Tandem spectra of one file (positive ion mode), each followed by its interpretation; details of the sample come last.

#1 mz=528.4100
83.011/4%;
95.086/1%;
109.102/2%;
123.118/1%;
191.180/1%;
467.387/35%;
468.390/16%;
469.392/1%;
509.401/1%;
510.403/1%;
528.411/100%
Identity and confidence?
No confident match or formula. Retention 469 s.

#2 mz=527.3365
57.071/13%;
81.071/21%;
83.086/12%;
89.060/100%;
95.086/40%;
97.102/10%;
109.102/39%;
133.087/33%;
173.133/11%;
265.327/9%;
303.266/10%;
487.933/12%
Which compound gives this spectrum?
Low-mass fragments fit 173.133 C13H17+, 109.102 C8H13+, 97.102 C7H13+, 89.060 C4H9O2+, 83.086 C6H11+, 81.071 C6H9+. Retention 473 s.

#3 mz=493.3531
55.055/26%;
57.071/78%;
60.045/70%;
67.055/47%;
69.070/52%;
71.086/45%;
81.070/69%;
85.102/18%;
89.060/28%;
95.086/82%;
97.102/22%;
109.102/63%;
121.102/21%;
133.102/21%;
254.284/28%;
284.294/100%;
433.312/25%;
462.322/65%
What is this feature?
Low-mass fragments fit 109.102 C8H13+, 97.102 C7H13+, 95.086 C7H11+, 89.060 C4H9O2+, 85.102 C6H13+, 81.070 C6H9+, 71.086 C5H11+, 69.070 C5H9+, 67.055 C5H7+, 60.045 C2H6NO+, 57.071 C4H9+, 55.055 C4H7+. Retention 467 s.

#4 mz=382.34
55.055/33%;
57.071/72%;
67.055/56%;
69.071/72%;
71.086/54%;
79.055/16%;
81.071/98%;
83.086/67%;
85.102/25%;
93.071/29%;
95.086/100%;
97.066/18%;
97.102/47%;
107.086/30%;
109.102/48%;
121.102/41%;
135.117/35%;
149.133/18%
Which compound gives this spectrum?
Composition C24H45O3+; not identified further. What was isolated is the M+1 isotope of that ion. Retention 473 s.

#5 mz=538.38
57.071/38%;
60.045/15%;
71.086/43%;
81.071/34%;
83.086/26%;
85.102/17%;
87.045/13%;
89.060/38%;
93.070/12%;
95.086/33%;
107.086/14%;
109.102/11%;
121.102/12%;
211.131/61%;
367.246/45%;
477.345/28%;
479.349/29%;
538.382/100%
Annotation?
Low-mass fragments fit 109.102 C8H13+, 107.086 C8H11+, 95.086 C7H11+, 93.070 C7H9+, 89.060 C4H9O2+, 87.045 C4H7O2+, 85.102 C6H13+, 81.071 C6H9+, 71.086 C5H11+, 60.045 C2H6NO+, 57.071 C4H9+. Retention 477 s.

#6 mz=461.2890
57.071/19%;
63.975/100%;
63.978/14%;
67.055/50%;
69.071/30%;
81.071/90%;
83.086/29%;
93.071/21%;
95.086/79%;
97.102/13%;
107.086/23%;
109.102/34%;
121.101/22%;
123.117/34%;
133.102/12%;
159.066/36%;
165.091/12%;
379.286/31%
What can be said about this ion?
Low-mass fragments fit 159.066 C7H11O4+, 123.117 C9H15+, 109.102 C8H13+, 107.086 C8H11+, 97.102 C7H13+, 95.086 C7H11+, 93.071 C7H9+, 83.086 C6H11+, 81.071 C6H9+, 69.071 C5H9+, 67.055 C5H7+. Retention 476 s.

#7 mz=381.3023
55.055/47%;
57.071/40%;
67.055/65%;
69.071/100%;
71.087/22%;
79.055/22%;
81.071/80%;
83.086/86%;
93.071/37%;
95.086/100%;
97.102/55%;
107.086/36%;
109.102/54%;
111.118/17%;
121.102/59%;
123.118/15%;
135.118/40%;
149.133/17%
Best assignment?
Low-mass fragments fit 149.133 C11H17+, 123.118 C9H15+, 109.102 C8H13+, 107.086 C8H11+, 97.102 C7H13+. Retention 475 s.

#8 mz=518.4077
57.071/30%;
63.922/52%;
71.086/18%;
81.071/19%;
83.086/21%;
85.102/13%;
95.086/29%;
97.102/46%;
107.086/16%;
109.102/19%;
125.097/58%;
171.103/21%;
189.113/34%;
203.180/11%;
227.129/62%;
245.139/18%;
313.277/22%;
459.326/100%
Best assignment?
Low-mass fragments fit 171.103 C9H15O3+, 125.097 C8H13O+, 109.102 C8H13+, 107.086 C8H11+, 97.102 C7H13+, 95.086 C7H11+, 85.102 C6H13+, 83.086 C6H11+, 81.071 C6H9+, 71.086 C5H11+. Retention 472 s.

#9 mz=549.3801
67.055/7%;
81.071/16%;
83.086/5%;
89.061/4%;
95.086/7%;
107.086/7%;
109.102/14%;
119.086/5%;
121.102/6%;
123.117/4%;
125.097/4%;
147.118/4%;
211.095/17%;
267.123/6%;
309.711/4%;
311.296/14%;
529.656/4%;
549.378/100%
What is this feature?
Low-mass fragments fit 147.118 C11H15+, 125.097 C8H13O+, 123.117 C9H15+, 109.102 C8H13+, 95.086 C7H11+, 83.086 C6H11+. Retention 475 s.

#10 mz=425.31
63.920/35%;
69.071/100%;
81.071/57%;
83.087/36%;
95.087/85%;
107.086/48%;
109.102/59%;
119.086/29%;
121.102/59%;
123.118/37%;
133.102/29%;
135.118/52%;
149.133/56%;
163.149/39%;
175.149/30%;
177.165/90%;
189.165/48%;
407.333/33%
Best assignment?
Low-mass fragments fit 163.149 C12H19+, 149.133 C11H17+, 119.086 C9H11+. Retention 471 s.

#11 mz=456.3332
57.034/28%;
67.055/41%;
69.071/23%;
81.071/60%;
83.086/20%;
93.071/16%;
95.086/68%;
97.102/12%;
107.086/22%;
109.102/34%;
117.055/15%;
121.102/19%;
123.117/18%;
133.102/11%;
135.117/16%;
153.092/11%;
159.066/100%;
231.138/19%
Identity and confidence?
Low-mass fragments fit 159.066 C7H11O4+, 153.092 C9H13O2+, 123.117 C9H15+, 117.055 C5H9O3+, 109.102 C8H13+, 107.086 C8H11+, 97.102 C7H13+, 95.086 C7H11+, 93.071 C7H9+, 83.086 C6H11+, 81.071 C6H9+, 69.071 C5H9+, 67.055 C5H7+. Retention 476 s.

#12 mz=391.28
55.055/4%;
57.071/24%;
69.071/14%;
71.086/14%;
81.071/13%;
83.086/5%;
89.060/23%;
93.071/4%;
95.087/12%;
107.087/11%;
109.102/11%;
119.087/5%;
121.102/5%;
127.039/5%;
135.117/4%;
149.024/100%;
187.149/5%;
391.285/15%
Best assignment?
Low-mass fragments fit 127.039 C6H7O3+, 89.060 C4H9O2+. Retention 475 s.

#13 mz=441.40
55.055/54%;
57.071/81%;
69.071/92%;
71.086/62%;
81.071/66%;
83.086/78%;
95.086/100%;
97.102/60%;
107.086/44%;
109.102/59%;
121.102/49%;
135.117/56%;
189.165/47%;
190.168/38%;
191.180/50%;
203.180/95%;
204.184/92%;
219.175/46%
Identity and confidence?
Low-mass fragments fit 109.102 C8H13+, 107.086 C8H11+, 97.102 C7H13+, 95.086 C7H11+, 81.071 C6H9+. Retention 476 s.

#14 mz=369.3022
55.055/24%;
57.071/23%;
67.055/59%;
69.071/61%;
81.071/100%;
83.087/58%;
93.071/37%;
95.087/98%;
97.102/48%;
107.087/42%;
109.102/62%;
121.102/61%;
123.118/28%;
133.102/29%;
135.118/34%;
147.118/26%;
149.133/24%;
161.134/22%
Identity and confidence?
Low-mass fragments fit 149.133 C11H17+, 93.071 C7H9+. Retention 475 s.

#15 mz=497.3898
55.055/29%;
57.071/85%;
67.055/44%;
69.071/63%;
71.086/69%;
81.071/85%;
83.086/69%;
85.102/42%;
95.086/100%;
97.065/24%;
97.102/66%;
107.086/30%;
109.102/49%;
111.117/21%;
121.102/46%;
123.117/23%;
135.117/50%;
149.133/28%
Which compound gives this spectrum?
Low-mass fragments fit 149.133 C11H17+, 123.117 C9H15+, 111.117 C8H15+, 109.102 C8H13+, 107.086 C8H11+, 97.102 C7H13+, 97.065 C6H9O+, 95.086 C7H11+, 85.102 C6H13+, 83.086 C6H11+, 81.071 C6H9+, 71.086 C5H11+, 69.071 C5H9+, 67.055 C5H7+. Retention 477 s.

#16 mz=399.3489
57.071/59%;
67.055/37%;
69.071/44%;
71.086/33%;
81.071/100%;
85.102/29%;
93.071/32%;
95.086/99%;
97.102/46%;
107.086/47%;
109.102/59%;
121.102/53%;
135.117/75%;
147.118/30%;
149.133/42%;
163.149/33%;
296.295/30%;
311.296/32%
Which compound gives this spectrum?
Low-mass fragments fit 163.149 C12H19+, 149.133 C11H17+, 147.118 C11H15+, 109.102 C8H13+, 107.086 C8H11+, 97.102 C7H13+, 95.086 C7H11+, 93.071 C7H9+, 85.102 C6H13+, 81.071 C6H9+, 71.086 C5H11+, 69.071 C5H9+, 67.055 C5H7+. Retention 473 s.

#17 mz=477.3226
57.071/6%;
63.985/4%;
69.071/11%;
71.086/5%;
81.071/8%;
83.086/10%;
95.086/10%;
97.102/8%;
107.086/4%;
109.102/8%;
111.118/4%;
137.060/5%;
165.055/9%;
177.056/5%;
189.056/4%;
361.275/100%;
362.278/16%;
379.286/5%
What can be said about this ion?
Low-mass fragments fit 109.102 C8H13+, 97.102 C7H13+, 95.086 C7H11+. Retention 474 s.

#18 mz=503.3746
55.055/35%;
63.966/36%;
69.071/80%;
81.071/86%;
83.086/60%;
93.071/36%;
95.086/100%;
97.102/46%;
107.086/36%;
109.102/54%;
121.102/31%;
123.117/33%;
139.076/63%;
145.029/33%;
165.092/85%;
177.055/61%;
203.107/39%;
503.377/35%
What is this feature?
Low-mass fragments fit 165.092 C10H13O2+, 123.117 C9H15+, 109.102 C8H13+, 107.086 C8H11+, 97.102 C7H13+, 95.086 C7H11+, 93.071 C7H9+, 83.086 C6H11+, 81.071 C6H9+, 55.055 C4H7+. Retention 476 s.

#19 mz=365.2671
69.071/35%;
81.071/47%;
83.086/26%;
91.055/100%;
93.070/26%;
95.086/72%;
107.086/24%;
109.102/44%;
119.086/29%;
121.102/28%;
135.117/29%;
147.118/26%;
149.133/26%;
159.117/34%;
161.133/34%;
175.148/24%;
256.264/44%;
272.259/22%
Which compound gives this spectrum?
Low-mass fragments fit 161.133 C12H17+, 159.117 C12H15+, 149.133 C11H17+, 147.118 C11H15+, 119.086 C9H11+, 109.102 C8H13+, 107.086 C8H11+, 95.086 C7H11+, 93.070 C7H9+, 91.055 C7H7+, 83.086 C6H11+, 81.071 C6H9+, 69.071 C5H9+. Retention 467 s.

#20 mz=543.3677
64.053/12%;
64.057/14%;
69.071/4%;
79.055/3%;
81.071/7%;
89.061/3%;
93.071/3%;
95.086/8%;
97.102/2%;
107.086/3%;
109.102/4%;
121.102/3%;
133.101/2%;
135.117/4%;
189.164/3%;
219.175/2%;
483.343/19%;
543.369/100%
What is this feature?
Low-mass fragments fit 109.102 C8H13+, 107.086 C8H11+, 97.102 C7H13+, 93.071 C7H9+, 89.061 C4H9O2+, 81.071 C6H9+. Retention 477 s.

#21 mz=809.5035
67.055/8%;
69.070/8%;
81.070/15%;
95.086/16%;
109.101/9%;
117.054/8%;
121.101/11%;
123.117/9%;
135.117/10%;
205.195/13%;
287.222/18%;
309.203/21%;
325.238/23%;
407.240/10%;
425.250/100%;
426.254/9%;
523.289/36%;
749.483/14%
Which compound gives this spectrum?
Low-mass fragments fit 123.117 C9H15+, 117.054 C5H9O3+, 109.101 C8H13+, 95.086 C7H11+, 81.070 C6H9+, 69.070 C5H9+, 67.055 C5H7+. Retention 469 s.

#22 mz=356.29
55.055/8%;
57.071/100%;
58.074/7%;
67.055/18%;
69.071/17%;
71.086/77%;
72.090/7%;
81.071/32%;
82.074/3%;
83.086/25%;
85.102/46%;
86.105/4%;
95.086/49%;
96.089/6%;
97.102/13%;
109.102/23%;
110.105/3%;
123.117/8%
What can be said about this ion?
Low-mass fragments fit 123.117 C9H15+, 109.102 C8H13+, 97.102 C7H13+, 95.086 C7H11+, 85.102 C6H13+, 83.086 C6H11+, 81.071 C6H9+, 71.086 C5H11+, 69.071 C5H9+, 67.055 C5H7+, 57.071 C4H9+, 55.055 C4H7+. Retention 471 s.

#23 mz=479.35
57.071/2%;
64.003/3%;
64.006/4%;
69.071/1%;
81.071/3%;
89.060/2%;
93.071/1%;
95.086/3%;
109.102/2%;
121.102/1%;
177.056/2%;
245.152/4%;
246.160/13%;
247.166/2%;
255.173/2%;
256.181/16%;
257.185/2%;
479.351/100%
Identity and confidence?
Low-mass fragments fit 109.102 C8H13+, 95.086 C7H11+, 89.060 C4H9O2+, 81.071 C6H9+, 69.071 C5H9+. Retention 470 s.

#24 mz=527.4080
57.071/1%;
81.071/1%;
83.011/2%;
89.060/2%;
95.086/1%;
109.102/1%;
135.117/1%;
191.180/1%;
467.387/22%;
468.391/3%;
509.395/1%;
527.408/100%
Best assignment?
Low-mass fragments fit 95.086 C7H11+, 89.060 C4H9O2+. Retention 468 s.

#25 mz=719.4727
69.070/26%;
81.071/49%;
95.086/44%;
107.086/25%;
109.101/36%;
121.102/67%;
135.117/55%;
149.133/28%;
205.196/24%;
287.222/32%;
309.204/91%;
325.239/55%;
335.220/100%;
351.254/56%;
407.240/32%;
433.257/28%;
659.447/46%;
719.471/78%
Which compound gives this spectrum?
Low-mass fragments fit 149.133 C11H17+, 109.101 C8H13+, 107.086 C8H11+, 95.086 C7H11+, 81.071 C6H9+, 69.070 C5H9+. Retention 473 s.

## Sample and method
Sample origin: Euphorbiaceae
Acquired on: Q-Exactive Plus
Preparation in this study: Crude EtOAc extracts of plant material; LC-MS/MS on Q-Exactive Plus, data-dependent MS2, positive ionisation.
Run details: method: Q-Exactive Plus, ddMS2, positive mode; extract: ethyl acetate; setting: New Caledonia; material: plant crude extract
Title: New Caledonian Euphorbiaceae part2
